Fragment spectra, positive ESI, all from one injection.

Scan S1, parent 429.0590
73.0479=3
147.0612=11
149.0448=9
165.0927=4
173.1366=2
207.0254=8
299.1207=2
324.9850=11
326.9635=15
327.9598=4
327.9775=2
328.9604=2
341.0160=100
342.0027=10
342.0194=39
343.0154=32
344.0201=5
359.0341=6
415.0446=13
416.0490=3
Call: Reads as siloxane background ion. (p = 0.95). It comes off at 424 s.

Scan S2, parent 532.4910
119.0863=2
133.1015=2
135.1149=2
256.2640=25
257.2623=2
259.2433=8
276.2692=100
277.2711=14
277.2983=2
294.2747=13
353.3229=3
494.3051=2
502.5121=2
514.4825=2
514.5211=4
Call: Formula candidates: C38H62N+ 0.36. It comes off at 421 s.

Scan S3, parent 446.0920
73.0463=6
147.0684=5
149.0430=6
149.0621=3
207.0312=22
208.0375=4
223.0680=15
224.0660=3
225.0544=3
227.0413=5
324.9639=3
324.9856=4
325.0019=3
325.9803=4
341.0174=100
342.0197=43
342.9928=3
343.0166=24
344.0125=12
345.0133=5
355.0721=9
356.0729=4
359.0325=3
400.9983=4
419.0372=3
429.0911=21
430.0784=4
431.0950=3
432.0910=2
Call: Reads as siloxane background ion. (p = 0.95). It comes off at 418 s.

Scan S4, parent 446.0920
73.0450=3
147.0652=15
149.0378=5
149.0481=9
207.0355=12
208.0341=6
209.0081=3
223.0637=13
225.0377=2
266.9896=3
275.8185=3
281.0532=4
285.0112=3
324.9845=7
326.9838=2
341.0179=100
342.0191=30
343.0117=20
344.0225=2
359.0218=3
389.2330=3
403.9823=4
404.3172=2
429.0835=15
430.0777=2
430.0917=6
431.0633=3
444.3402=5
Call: Reads as siloxane background ion. (p = 0.95). It comes off at 419 s.

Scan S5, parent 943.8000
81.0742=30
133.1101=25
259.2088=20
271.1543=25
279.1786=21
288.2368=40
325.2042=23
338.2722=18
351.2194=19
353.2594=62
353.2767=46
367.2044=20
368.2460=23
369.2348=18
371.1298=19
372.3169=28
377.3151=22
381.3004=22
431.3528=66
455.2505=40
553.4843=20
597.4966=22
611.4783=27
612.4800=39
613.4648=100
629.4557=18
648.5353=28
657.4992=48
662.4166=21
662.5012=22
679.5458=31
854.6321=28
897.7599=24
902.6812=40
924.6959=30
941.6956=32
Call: Precursor loses C2H6O to 897.7599. It comes off at 432 s.

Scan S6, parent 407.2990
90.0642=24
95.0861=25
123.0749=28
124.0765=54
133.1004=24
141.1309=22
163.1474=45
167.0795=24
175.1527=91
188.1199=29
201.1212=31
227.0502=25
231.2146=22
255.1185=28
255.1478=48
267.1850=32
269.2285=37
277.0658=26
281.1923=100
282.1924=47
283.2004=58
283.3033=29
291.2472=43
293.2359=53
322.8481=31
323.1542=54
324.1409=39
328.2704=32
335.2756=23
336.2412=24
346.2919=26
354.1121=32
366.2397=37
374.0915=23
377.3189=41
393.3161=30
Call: Not annotated. It comes off at 422 s.

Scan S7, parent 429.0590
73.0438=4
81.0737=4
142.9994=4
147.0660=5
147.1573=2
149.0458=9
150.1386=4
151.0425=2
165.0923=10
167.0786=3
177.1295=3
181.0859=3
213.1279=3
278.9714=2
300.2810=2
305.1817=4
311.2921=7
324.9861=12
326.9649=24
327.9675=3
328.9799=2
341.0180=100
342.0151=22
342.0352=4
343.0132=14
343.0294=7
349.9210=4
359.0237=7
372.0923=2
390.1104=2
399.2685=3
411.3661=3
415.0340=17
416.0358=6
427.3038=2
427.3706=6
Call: Reads as siloxane background ion. A better scan would help confirm this. (p = 0.93). It comes off at 425 s.

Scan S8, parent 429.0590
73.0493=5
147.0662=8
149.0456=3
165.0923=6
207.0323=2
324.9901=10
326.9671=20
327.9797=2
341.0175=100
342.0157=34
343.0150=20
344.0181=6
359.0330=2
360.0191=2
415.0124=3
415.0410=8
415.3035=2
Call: Reads as siloxane background ion. (p = 0.95). It comes off at 425 s.

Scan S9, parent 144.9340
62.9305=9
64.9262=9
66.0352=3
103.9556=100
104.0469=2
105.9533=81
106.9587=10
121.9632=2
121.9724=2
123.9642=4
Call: Reads as inorganic or metal-containing ion. (p = 0.80). It comes off at 428 s.

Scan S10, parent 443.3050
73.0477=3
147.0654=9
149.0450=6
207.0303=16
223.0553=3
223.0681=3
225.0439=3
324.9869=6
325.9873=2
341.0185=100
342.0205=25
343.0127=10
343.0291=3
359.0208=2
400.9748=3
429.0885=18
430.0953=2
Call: Reads as siloxane background ion. (p = 0.95). It comes off at 425 s.

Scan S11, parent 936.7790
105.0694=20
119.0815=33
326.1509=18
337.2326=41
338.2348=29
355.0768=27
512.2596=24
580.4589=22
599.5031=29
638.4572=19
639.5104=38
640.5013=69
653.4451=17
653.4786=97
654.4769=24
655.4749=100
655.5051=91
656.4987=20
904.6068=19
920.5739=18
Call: Unknown. It comes off at 420 s.

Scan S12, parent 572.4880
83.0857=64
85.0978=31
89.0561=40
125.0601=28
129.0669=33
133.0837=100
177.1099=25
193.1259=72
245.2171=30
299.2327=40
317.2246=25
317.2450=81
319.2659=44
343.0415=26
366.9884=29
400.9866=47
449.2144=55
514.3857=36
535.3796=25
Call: Not annotated. It comes off at 420 s.

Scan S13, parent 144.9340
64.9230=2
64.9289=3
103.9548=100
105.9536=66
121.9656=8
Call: Reads as inorganic or metal-containing ion. (p = 0.80). It comes off at 429 s.

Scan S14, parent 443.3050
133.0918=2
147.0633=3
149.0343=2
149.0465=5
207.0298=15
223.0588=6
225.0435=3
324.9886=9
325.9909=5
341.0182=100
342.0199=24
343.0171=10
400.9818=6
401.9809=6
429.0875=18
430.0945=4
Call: Reads as siloxane background ion. (p = 0.95). It comes off at 424 s.

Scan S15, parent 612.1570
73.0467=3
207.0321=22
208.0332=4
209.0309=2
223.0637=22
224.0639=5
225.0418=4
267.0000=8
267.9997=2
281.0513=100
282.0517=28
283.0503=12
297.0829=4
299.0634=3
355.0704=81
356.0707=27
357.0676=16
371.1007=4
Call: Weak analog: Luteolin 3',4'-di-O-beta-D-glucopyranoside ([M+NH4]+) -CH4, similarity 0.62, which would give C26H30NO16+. It comes off at 431 s.

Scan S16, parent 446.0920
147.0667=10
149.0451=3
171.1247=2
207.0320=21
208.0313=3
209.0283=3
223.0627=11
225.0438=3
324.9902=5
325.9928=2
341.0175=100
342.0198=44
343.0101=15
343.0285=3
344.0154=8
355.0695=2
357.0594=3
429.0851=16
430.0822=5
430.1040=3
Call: Reads as siloxane background ion. (p = 0.95). It comes off at 418 s.

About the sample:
MS platform: Xevo TQ MS
Sample metadata: run type: blank
Project: L psaliote H35 pure compared on three substrates
